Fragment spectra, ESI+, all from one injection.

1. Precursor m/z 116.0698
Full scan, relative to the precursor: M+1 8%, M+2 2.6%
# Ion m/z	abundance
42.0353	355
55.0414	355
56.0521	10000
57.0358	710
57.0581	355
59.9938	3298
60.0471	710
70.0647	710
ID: Composition C5H10NO2+; not identified further. A better scan would help confirm this. Some main peaks are unassigned, so the spectrum may be mixed. Eluted at 0.7 min.

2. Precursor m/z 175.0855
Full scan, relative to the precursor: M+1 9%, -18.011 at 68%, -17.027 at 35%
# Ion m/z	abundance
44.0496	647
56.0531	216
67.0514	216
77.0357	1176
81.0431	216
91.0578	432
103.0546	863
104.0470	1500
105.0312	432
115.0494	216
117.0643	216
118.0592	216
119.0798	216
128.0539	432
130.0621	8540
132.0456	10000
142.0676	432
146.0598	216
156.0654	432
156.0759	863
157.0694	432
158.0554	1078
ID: Composition C10H11N2O+; not identified further. A better scan would help confirm this. Some main peaks are unassigned, so the spectrum may be mixed. Eluted at 0.7 min.

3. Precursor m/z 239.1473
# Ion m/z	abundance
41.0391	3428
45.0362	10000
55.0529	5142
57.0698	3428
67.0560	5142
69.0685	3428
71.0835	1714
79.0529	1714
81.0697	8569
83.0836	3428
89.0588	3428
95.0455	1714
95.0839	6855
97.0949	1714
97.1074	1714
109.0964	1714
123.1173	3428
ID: Ion formula probably C10H23O6+. A better scan would help confirm this. The spectrum may be mixed. Eluted at 0.7 min.

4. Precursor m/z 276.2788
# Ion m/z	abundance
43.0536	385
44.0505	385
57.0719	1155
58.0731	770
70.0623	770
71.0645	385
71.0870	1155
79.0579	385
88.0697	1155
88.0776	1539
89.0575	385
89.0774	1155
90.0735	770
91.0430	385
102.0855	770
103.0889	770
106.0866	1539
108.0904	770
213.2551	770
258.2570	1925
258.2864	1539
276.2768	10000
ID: Small ions: 44.0505 C2H6N+, 43.0536 C3H7+. No confident formula. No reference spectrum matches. Eluted at 0.7 min.

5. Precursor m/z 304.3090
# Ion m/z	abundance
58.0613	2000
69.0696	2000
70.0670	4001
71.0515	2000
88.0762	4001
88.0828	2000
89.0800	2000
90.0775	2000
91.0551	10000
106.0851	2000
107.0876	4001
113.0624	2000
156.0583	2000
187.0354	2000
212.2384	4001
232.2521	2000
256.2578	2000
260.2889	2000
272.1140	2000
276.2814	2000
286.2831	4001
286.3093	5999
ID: Small ions: 91.0551 C7H7+, 88.0762 C4H10NO+, 69.0696 C5H9+. No confident formula. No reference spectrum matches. Eluted at 0.7 min.

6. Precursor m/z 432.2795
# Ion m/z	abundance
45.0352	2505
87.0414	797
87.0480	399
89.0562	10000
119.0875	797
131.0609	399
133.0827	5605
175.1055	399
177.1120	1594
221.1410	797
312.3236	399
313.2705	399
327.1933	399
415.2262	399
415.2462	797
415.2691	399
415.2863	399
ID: Composition C18H42NO10+; not identified further. A better scan would help confirm this. Some main peaks are unassigned, so the spectrum may be mixed. Eluted at 0.7 min.

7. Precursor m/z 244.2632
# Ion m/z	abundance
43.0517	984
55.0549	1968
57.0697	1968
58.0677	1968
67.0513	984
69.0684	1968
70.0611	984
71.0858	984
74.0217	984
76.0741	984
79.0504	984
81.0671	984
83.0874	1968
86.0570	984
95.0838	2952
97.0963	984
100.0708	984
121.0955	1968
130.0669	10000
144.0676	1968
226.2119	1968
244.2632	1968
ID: Small ions: 76.0741 C3H10NO+, 71.0858 C5H11+, 57.0697 C4H9+. No confident formula. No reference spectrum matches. The spectrum may be mixed. Eluted at 0.7 min.

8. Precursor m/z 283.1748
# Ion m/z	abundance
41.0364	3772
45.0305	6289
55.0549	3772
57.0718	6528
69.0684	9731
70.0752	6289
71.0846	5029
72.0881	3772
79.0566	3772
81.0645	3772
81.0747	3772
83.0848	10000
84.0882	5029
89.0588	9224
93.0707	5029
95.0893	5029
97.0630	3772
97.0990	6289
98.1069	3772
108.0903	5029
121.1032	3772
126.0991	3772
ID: Composition C12H27O7+; not identified further. A better scan would help confirm this. Some main peaks are unassigned, so the spectrum may be mixed. Eluted at 0.7 min.

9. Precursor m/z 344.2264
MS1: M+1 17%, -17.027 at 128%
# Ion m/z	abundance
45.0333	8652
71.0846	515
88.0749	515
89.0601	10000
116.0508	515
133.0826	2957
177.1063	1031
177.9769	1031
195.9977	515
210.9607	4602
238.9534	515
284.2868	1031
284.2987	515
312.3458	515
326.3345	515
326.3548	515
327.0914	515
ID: C14H30O8, seen as [M+NH4]+; assigned to heptaethylene glycol, OCCOCCOCCOCCOCCOCCOCCO. Class: Organooxygen compounds. A better scan would help confirm this. Confidence 0.91. Eluted at 0.7 min.
Ranked candidates for C14H30O8 [M+NH4]+: heptaethylene glycol, OCCOCCOCCOCCOCCOCCOCCO: 0.91; not listed: 0.09
Peak formulas, by exact mass: 45.0333 C2H5O+; 71.0846 C5H11+; 89.0601 C4H9O2+

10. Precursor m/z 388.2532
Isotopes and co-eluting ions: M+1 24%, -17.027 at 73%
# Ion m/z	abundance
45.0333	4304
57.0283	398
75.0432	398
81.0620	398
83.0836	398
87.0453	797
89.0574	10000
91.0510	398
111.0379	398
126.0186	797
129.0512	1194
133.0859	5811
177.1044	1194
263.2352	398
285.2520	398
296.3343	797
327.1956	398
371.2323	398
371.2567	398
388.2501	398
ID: Composition C16H38NO9+; not identified further. A better scan would help confirm this. Some main peaks are unassigned, so the spectrum may be mixed. Eluted at 0.7 min.

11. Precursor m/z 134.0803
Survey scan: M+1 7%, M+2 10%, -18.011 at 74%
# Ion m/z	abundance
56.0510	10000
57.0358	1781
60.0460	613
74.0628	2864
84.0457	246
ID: Composition C5H12NO3+; not identified further. Another ion of the same compound would help confirm this. Eluted at 0.7 min.

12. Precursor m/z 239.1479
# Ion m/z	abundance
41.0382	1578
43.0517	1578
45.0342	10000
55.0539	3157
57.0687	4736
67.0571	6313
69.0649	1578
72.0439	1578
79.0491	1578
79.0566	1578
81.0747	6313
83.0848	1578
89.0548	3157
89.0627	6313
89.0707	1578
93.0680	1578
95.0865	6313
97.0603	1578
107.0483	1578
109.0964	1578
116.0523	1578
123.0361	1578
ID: Ion formula probably C10H23O6+. Some main peaks are unassigned, so the spectrum may be mixed. Eluted at 0.7 min.

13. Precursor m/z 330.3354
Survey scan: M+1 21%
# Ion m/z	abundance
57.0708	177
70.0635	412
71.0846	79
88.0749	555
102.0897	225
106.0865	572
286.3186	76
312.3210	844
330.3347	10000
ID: Ion formula probably C20H44NO2+. The call may need more than this one scan. Eluted at 0.7 min.

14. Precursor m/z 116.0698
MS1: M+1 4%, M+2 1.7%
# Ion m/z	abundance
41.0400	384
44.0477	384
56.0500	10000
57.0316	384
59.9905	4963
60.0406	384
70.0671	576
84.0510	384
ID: Ion C5H10NO2+, likely [M+H-H2O]+ of C5H11NO3; structure open. Class: Carboxylic acids and derivatives. Another ion of the same compound would help confirm this. Confidence 0.86. Eluted at 0.7 min.
Peak formulas, by exact mass: 56.0500 C3H6N+ (C2H4O2 lost)

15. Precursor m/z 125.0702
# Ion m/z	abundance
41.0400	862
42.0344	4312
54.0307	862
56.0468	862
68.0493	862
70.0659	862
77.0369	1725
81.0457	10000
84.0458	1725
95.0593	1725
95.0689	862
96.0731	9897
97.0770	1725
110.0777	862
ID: Ion formula probably C6H9N2O+. A better scan would help confirm this. Confidence 0.71. The spectrum may be mixed. Eluted at 0.7 min.
Ranked candidates for C6H8N2O [M+H]+: Cn1cnc(CC=O)c1: 0.12; 2-(3-methylimidazol-4-yl)acetaldehyde, Cn1cncc1CC=O: 0.04; not listed: 0.84
Peak formulas, by exact mass: 42.0344 C2H4N+ (C4H5NO lost); 68.0493 C4H6N+ (C2H3NO lost); 70.0659 C4H8N+ (C2HNO lost); 81.0457 C4H5N2+ (C2H4O lost); 95.0593 C5H7N2+ (CH2O lost)

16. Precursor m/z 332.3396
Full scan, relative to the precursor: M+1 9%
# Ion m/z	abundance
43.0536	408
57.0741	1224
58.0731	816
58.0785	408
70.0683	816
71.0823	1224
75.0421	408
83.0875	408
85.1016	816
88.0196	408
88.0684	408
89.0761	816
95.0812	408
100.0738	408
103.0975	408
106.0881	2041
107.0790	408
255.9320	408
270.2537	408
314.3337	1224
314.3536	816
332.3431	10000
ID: Small ions: 103.0975 C3H11N4+, 85.1016 C6H13+, 43.0536 C3H7+. No confident formula. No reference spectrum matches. Eluted at 0.8 min.

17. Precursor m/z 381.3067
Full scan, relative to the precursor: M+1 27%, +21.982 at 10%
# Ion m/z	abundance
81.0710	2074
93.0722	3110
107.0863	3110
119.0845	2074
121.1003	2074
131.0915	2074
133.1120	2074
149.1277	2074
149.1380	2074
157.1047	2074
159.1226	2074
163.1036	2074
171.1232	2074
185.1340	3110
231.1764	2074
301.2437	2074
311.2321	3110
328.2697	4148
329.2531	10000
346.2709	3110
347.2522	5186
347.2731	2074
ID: Precursor loses H2O + NH3 to 346.2709. Small ions: 159.1226 C6H15N4O+, 149.1380 C5H17N4O+, 107.0863 C8H11+, 81.0710 C6H9+. No confident formula. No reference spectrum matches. Eluted at 0.8 min.

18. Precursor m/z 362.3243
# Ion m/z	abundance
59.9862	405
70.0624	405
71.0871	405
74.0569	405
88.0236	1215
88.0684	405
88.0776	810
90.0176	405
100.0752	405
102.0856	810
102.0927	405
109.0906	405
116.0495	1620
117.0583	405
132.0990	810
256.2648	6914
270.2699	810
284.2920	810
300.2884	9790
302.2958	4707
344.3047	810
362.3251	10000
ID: Tentatively CCCCCCCCCCCCN(CCOCCO)CCOCCO or a related isomer (C20H43NO4, [M+H]+). Class: Organonitrogen compounds. A better scan would help confirm this. Confidence 0.51. Eluted at 0.8 min.
Ranked candidates for C20H43NO4 [M+H]+: CCCCCCCCCCCCN(CCOCCO)CCOCCO: 0.51; not listed: 0.49
Peak formulas, by exact mass: 90.0176 C2H4NO3+; 100.0752 C5H10NO+; 256.2648 C16H34NO+ (C4H10O3 lost); 284.2920 C18H38NO+ (C2H6O3 lost); 300.2884 C18H38NO2+ (C2H6O2 lost); 362.3251 C20H44NO4+ precursor

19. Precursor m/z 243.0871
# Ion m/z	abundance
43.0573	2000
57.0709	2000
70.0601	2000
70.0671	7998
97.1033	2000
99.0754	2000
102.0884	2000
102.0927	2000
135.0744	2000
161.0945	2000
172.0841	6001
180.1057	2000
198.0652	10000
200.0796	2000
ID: Precursor loses CH3NO to 198.0652. Small ions: 57.0709 C4H9+. No confident formula. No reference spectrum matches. The spectrum may be mixed. Eluted at 0.8 min.

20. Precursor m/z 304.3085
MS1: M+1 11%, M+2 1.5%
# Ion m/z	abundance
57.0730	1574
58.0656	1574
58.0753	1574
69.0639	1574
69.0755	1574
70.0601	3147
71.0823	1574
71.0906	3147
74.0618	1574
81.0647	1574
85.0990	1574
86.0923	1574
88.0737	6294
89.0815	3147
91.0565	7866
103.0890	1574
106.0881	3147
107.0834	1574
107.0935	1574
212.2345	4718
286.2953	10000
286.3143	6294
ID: Small ions: 58.0656 C3H8N+. No confident formula. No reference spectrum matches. Eluted at 0.8 min.

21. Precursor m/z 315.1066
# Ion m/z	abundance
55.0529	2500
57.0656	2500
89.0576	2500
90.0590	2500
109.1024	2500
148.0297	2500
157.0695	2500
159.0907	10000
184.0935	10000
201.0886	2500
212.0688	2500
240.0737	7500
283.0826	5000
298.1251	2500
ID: Precursor loses C2H5NO2 to 240.0737. Small ions: 109.1024 C8H13+, 55.0529 C4H7+. No confident formula. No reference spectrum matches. The spectrum may be mixed. Eluted at 0.8 min.

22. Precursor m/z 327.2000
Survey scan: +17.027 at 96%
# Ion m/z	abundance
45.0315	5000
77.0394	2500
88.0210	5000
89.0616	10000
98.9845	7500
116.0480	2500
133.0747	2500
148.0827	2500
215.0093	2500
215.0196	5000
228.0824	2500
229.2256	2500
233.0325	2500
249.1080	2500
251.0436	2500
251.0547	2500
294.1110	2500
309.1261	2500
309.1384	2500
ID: Ion formula probably C14H31O8+. A better scan would help confirm this. Some main peaks are unassigned, so the spectrum may be mixed. Eluted at 0.8 min.

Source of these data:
Sample origin: Homo sapiens
Mass spectrometer: ABI Sciex 6600 TripleTOF
Study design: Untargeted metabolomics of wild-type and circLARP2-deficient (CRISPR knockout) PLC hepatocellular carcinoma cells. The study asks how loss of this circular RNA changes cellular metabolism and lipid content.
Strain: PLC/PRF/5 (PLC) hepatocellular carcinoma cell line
Material: Cultured cells
Genotype: wild type
Run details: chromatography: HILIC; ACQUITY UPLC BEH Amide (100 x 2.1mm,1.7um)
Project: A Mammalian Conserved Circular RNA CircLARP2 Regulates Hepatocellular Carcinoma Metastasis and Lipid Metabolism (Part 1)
